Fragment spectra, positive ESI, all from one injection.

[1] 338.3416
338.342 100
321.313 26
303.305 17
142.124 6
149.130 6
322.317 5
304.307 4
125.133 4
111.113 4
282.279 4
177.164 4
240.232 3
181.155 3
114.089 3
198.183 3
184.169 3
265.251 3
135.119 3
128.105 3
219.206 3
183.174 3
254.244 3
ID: The ion is C22H44NO+. RT 11.2 min.

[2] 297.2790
247.241 100 C18H31+ (CH6O2 lost)
265.251 68 C18H33O+ (CH4O lost)
135.117 41 C10H15+
121.100 32
149.133 28
248.242 24
177.163 20
245.226 19 C18H29+ (CH8O2 lost)
297.278 19 precursor
163.148 16 C12H19+
123.116 16
263.236 16 C18H31O+ (CH6O lost)
191.177 16
151.147 13 C11H19+
181.162 11
125.094 11
111.118 10
139.114 9
95.087 9
157.120 9
137.134 9
209.188 9
ID: Tentatively the lipid FA 18:1 methyl ester (C19H36O2, [M+H]+). A better scan would help confirm this. (p = 0.56). RT 11.2 min.

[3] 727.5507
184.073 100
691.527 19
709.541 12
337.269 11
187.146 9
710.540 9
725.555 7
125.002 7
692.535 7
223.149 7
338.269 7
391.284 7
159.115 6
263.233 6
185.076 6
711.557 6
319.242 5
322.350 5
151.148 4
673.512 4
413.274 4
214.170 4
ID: Mass differences fit H2O to 709.541, 2 H2O to 691.527. Formula: undetermined. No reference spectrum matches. RT 11.2 min.

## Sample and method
Species: Homo sapiens
Instrument: maXis
Study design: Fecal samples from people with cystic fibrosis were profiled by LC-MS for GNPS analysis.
Clinical group: cystic fibrosis
Material: feces
Dataset: CF Fecal study
MassIVE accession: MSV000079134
